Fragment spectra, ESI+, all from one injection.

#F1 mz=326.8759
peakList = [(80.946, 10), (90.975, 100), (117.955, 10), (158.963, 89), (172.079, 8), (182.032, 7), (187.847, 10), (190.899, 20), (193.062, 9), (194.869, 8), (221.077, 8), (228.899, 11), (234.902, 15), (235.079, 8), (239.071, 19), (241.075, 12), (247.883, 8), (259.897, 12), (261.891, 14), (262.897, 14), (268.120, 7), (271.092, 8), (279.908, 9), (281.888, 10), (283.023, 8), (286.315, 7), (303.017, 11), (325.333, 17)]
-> Reads as inorganic or metal-containing ion. A better scan would help confirm this. RT = 13.6 min

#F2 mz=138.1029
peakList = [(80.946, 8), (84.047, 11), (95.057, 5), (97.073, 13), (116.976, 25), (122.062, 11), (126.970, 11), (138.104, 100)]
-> Ion formula C7H12N3+; adduct and structure open. A better scan would help confirm this. RT = 13.4 min

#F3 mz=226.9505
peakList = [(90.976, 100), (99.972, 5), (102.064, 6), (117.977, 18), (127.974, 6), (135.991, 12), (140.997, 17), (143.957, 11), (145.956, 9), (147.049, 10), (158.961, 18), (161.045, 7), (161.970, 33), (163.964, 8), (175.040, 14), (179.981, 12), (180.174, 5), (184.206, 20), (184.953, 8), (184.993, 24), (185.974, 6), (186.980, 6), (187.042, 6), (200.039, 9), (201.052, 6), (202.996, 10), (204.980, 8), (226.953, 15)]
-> Reads as inorganic or metal-containing ion. A better scan would help confirm this. RT = 13.5 min

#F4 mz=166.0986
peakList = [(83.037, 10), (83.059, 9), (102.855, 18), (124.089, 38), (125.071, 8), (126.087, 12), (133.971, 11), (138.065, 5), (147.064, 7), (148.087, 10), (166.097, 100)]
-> Neutral losses: H2O to 148.087, C2H2O to 124.089. Small ions: 125.071 C6H9N2O+. RT = 13.3 min

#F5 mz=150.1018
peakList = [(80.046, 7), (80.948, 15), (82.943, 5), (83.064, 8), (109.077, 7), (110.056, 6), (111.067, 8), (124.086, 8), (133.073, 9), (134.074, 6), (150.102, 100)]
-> Ion formula C8H12N3+; adduct and structure open. A better scan would help confirm this. RT = 13.7 min

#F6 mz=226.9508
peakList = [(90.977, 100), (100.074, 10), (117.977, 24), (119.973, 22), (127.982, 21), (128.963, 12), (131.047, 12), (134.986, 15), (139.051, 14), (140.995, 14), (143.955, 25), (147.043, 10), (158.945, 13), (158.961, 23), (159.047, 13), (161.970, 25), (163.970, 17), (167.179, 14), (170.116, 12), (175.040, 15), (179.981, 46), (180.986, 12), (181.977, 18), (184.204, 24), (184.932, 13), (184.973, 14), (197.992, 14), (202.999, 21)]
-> Reads as inorganic or metal-containing ion. RT = 13.3 min

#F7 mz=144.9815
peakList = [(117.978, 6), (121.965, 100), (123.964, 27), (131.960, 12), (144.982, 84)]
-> Reads as inorganic or metal-containing ion. RT = 13.5 min

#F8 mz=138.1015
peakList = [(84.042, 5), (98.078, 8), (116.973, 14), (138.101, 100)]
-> Ion formula C7H12N3+; adduct and structure open. A better scan would help confirm this. RT = 13.5 min

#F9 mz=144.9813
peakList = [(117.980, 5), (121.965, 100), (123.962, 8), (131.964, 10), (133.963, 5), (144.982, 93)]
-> Reads as inorganic or metal-containing ion. RT = 13.5 min

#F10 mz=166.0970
peakList = [(84.043, 7), (109.075, 11, "C6H9N2+ loss of C2H3NO"), (120.965, 6), (121.078, 4), (124.087, 50, "C6H10N3+ loss of C2H2O"), (125.081, 15), (135.968, 4), (146.100, 9), (148.087, 13, "C8H10N3+ loss of H2O"), (149.078, 12), (166.097, 100, "precursor")]
-> Ion C8H12N3O+, likely [M+H]+ of C8H11N3O; structure open. A better scan would help confirm this. RT = 13.3 min.
Chance of each structure for C8H11N3O [M+H]+: N-(2,5-dimethylpyrimidin-4-yl)acetamide, CC(=O)Nc1nc(C)ncc1C (in silico) 7%; CC(=O)Nc1cnc(C)nc1C (in silico) 3%; CC(=O)Nc1nc(C)cnc1C (in silico) 3%; something else 87%

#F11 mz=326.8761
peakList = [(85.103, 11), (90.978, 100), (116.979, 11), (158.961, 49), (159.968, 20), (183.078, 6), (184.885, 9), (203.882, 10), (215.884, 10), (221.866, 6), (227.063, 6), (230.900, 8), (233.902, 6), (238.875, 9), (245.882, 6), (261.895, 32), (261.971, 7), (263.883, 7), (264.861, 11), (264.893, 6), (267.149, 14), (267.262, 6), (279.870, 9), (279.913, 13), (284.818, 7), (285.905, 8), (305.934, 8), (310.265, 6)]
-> Reads as inorganic or metal-containing ion. RT = 13.7 min

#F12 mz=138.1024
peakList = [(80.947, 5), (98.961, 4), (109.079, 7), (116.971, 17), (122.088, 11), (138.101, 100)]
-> Ion C7H12N3+, likely [M+H]+ of C7H11N3; structure open. RT = 13.4 min

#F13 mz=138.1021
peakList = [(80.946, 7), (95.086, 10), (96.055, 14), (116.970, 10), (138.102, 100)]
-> [M+H]+ of C7H11N3, probably Isaxonine, CC(C)Nc1ncccn1. RT = 13.5 min

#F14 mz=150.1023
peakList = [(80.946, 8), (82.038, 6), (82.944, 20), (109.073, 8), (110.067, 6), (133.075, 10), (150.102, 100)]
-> Ion formula C8H12N3+; adduct and structure open. A better scan would help confirm this. RT = 13.4 min

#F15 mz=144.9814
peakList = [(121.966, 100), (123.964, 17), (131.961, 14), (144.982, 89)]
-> Reads as inorganic or metal-containing ion. RT = 13.6 min

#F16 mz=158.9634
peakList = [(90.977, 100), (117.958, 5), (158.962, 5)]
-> Reads as salt cluster ion (C2H2O4Na3+). A better scan would help confirm this. RT = 13.5 min

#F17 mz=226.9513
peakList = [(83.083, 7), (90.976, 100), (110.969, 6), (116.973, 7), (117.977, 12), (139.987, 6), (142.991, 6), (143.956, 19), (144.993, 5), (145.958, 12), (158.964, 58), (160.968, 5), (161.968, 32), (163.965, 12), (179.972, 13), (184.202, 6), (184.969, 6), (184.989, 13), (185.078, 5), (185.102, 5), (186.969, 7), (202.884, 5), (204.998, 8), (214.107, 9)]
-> Reads as inorganic or metal-containing ion. RT = 13.7 min

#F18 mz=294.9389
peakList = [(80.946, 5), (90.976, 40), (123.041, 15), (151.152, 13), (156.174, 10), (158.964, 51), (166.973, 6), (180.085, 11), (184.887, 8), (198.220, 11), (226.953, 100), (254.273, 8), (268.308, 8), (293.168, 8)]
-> Reads as inorganic or metal-containing ion. RT = 13.7 min

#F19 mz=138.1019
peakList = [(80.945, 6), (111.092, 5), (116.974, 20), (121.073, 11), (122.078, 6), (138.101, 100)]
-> Ion formula C7H12N3+; adduct and structure open. A better scan would help confirm this. RT = 13.6 min

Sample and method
Organism or sample type: Citrus sinensis
Mass spectrometer: maXis 4G
Preparation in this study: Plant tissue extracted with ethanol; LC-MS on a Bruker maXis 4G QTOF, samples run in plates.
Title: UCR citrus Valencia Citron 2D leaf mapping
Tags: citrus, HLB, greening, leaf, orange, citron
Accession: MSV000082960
